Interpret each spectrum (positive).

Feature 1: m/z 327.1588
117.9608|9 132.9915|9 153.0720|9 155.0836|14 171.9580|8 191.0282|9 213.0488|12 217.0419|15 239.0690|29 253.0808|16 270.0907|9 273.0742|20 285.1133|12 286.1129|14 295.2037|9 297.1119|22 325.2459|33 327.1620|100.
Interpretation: Unassigned. RT 5.6 min.

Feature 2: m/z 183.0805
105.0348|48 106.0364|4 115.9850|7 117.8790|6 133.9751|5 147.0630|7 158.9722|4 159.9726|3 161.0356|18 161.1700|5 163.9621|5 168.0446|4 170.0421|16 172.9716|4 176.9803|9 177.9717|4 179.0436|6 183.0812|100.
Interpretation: Ion formula probably C13H11O+. RT 5.6 min.

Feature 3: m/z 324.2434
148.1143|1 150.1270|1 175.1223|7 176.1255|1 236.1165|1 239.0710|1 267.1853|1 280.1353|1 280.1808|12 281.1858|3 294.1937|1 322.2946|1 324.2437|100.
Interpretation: [M+H]+ of C21H29N3; best candidate, uncertain: 4-[4-(diethylamino)benzenecarboximidoyl]-N,N-diethylaniline, CCN(CC)c1ccc(C(=N)c2ccc(N(CC)CC)cc2)cc1. A better scan would help confirm this. Estimated probability 0.66. RT 5.7 min.
Chance of each structure for C21H29N3 [M+H]+: 0.66 4-[4-(diethylamino)benzenecarboximidoyl]-N,N-diethylaniline, CCN(CC)c1ccc(C(=N)c2ccc(N(CC)CC)cc2)cc1 | 0.34 none of these
Peak formulas, by exact mass: 150.1270 C10H16N+ | 175.1223 C11H15N2+ | 267.1853 C18H23N2+ | 280.1808 C18H22N3+ | 324.2437 C21H30N3+ precursor

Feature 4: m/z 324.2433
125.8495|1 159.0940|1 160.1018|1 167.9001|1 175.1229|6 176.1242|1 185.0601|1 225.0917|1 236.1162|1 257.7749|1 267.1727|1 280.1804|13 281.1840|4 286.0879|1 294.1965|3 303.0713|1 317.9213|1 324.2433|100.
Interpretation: Ion formula probably C21H30N3+. Estimated probability 0.66. RT 5.7 min.
Chance of each structure for C21H29N3 [M+H]+: 0.44 4-[4-(diethylamino)benzenecarboximidoyl]-N,N-diethylaniline, CCN(CC)c1ccc(C(=N)c2ccc(N(CC)CC)cc2)cc1 | 0.03 CCN(C=CN(C)c1c(C)cc(C)nc1C)c1c(C)cccc1C | 0.53 none of these
Peak formulas, by exact mass: 175.1229 C11H15N2+ | 280.1804 C18H22N3+ | 294.1965 C19H24N3+ | 324.2433 C21H30N3+ precursor

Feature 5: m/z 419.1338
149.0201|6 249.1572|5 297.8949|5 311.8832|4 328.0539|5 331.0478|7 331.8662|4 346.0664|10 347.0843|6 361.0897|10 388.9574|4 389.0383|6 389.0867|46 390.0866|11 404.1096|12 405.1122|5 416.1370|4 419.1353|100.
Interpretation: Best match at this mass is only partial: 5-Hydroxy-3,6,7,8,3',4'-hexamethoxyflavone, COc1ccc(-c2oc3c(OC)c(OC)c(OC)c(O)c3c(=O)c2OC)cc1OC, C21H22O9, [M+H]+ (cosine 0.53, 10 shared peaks). RT 5.7 min.

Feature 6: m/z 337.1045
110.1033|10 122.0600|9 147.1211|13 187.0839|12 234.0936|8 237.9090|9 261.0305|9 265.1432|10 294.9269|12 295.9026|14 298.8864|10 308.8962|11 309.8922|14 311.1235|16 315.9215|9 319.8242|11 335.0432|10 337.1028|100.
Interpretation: Ion formula probably C18H18NaO5+. Another ion of the same compound would help confirm this. Much of the strong signal is not assigned to this ion. RT 5.7 min.

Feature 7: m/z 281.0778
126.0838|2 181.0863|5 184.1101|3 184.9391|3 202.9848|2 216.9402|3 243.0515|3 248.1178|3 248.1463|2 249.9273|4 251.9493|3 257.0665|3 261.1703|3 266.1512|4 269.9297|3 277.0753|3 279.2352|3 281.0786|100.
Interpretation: Ion formula probably C15H14NaO4+. A better scan would help confirm this. RT 5.8 min.

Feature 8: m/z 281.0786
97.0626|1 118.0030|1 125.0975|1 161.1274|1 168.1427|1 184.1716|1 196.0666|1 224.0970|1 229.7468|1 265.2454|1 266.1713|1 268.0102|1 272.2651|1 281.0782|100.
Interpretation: Ion formula probably C15H14NaO4+. A better scan would help confirm this. RT 5.8 min.

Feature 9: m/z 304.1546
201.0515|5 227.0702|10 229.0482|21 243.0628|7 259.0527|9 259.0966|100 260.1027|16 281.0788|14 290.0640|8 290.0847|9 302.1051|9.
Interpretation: Ion formula probably C17H22NO4+. Estimated probability 0.73. RT 5.8 min.
Peak formulas, by exact mass: 227.0702 C14H11O3+ | 259.0966 C15H15O4+

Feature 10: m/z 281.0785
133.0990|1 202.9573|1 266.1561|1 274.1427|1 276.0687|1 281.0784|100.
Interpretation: Ion formula probably C15H14NaO4+. A better scan would help confirm this. RT 5.8 min.

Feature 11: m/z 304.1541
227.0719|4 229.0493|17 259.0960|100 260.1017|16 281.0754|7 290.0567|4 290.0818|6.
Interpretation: Ion formula probably C17H22NO4+. Estimated probability 0.73. RT 5.8 min.
Peak formulas, by exact mass: 259.0960 C15H15O4+

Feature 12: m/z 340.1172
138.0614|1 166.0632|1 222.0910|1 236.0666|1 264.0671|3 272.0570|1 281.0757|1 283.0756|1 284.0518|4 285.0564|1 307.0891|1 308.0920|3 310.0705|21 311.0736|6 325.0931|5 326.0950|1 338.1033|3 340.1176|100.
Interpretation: Ion formula probably C19H18NO5+. A better scan would help confirm this. Estimated probability 0.83. RT 5.9 min.
Peak formulas, by exact mass: 222.0910 C15H12NO+ | 308.0920 C18H14NO4+ | 310.0705 C17H12NO5+ | 325.0931 C18H15NO5+• | 340.1176 C19H18NO5+ precursor

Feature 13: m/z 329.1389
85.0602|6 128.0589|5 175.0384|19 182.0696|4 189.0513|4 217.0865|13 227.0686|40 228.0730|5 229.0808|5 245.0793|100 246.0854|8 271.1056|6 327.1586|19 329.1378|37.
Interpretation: Ion C19H21O5+, likely [M+H]+ of C19H20O5; structure open. A better scan would help confirm this. Estimated probability 0.78. RT 5.9 min.
Chance of each structure for C19H22O6 [M+H-H2O]+: 0.10 CC(C)CC(=O)OC1C(O)c2c(ccc3ccc(=O)oc23)OC1(C)C | 0.05 CC1(C)Oc2ccc3ccc(=O)oc3c2C(O)C1OC1CCCCO1 | 0.85 none of these
Peak formulas, by exact mass: 175.0384 C10H7O3+ | 245.0793 C14H13O4+ | 329.1378 C19H21O5+ precursor

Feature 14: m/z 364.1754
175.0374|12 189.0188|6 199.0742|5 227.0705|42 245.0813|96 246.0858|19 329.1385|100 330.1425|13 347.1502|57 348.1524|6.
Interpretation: Ion C19H26NO6+, likely [M+NH4]+ of C19H22O6; structure open. A better scan would help confirm this. Estimated probability 0.78. RT 5.9 min.
Chance of each structure for C19H22O6 [M+NH4]+: 0.10 CC(C)CC(=O)OC1C(O)c2c(ccc3ccc(=O)oc23)OC1(C)C | 0.08 CC(C)CC(=O)OC1c2c(ccc3ccc(=O)oc23)OC(C)(C)C1O | 0.06 CCC(C)C(=O)OC1c2c(ccc3ccc(=O)oc23)OC(C)(C)C1O | 0.03 CCC(C)C(=O)OC1C(O)c2c(ccc3ccc(=O)oc23)OC1(C)C | 0.73 none of these
Peak formulas, by exact mass: 199.0742 C13H11O2+ | 245.0813 C14H13O4+ | 329.1385 C19H21O5+

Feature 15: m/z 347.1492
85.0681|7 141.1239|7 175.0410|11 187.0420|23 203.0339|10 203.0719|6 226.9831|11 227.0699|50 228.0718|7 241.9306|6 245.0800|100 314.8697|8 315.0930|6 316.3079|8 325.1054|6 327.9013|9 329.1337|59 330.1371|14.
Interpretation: Ion C19H23O6+, likely [M+H]+ of C19H22O6; structure open. A better scan would help confirm this. Estimated probability 0.85. RT 5.9 min.
Chance of each structure for C19H22O6 [M+H]+: 0.19 CC(C)CC(=O)OC1C(O)c2c(ccc3ccc(=O)oc23)OC1(C)C | 0.04 CCC(C)C(=O)OC1C(O)c2c(ccc3ccc(=O)oc23)OC1(C)C | 0.77 none of these
Peak formulas, by exact mass: 203.0339 C11H7O4+ | 227.0699 C14H11O3+ | 245.0800 C14H13O4+

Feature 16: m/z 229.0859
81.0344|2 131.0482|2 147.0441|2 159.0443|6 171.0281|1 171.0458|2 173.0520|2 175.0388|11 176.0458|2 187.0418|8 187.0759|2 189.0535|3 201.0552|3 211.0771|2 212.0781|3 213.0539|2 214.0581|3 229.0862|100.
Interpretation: The ion is C14H13O3+. RT 6.0 min.

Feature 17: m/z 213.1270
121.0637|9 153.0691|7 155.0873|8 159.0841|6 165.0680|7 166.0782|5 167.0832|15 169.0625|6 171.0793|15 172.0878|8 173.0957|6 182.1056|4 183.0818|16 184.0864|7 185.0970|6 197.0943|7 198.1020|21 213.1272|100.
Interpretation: Ion formula probably C15H17O+. A better scan would help confirm this. RT 6.0 min.

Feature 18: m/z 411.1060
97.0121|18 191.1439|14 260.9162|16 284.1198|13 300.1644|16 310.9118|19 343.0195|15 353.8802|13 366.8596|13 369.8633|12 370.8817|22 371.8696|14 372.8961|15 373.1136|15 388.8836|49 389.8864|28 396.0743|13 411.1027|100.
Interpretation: Ion formula probably C20H20NaO8+. A better scan would help confirm this. Much of the strong signal is not assigned to this ion. RT 6.0 min.

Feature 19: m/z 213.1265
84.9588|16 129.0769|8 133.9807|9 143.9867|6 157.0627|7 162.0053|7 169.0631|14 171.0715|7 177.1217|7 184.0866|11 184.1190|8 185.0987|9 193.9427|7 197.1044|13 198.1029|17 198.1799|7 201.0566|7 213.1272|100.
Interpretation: Ion formula probably C15H17O+. A better scan would help confirm this. RT 6.0 min.

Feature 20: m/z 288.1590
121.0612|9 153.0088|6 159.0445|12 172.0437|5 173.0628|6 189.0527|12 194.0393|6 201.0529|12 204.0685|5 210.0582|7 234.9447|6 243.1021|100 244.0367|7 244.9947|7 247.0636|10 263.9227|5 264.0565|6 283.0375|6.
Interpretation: The ion is C17H22NO3+. RT 6.1 min.

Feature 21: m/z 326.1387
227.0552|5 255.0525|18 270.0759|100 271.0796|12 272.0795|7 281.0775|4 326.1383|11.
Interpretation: Ion C19H20NO4+, likely [M+H]+ of C19H19NO4; structure open. A better scan would help confirm this. Estimated probability 0.71. RT 6.2 min.
Chance of each structure for C19H19NO4 [M+H]+: 0.10 Buxifoliadine C, COc1cc2[nH]c3c(O)cccc3c(=O)c2c(O)c1CC=C(C)C | 0.03 Junosine, CC(C)=CCc1c(O)cc2c(c1O)c(=O)c1cccc(O)c1n2C | 0.03 Glycocitrine-I, CC(C)=CCc1c(O)cc(O)c2c(=O)c3cccc(O)c3n(C)c12 | 0.84 none of these
Peak formulas, by exact mass: 255.0525 C14H9NO4+• | 270.0759 C15H12NO4+ | 326.1383 C19H20NO4+ precursor

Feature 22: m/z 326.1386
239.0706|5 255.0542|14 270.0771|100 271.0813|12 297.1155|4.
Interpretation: Ion formula probably C19H20NO4+. A better scan would help confirm this. RT 6.2 min.

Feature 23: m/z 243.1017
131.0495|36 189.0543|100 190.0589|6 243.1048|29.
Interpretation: Ion C15H15O3+, likely [M+H]+ of C15H14O3; structure open. A better scan would help confirm this. Estimated probability 0.76. RT 6.3 min.
Chance of each structure: 0.19 Auraptenol, C=C(C)C(O)Cc1c(OC)ccc2ccc(=O)oc12 as [M+H-H2O]+ | 0.05 Meranzin, COc1ccc2ccc(=O)oc2c1CC(O)C(C)(C)O as [M+H-2H2O]+ | 0.76 none of these
Peak formulas, by exact mass: 131.0495 C9H7O+ | 189.0543 C11H9O3+

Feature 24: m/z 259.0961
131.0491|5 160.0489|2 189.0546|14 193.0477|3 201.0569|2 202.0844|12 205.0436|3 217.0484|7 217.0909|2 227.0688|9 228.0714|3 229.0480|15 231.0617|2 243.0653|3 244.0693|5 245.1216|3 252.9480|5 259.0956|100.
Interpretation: The ion is C15H15O4+. RT 6.3 min.

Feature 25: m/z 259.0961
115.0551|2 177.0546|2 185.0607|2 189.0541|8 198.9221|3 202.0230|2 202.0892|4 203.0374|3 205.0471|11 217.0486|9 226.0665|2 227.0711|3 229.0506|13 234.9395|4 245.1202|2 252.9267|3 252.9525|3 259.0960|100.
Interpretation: The ion is C15H15O4+. RT 6.3 min.

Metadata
Sample origin: Citrus sinensis
Mass spectrometer: maXis 4G
Preparation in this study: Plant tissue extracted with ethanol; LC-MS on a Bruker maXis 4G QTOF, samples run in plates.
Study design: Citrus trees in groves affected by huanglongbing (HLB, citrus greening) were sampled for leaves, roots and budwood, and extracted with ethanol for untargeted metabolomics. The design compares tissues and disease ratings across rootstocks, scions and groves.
Health: Sick
Material: Leaf
Hlb disease rating: 4
Strain: Parson Brown
Genotype: rootstock: Sour Orange
Study: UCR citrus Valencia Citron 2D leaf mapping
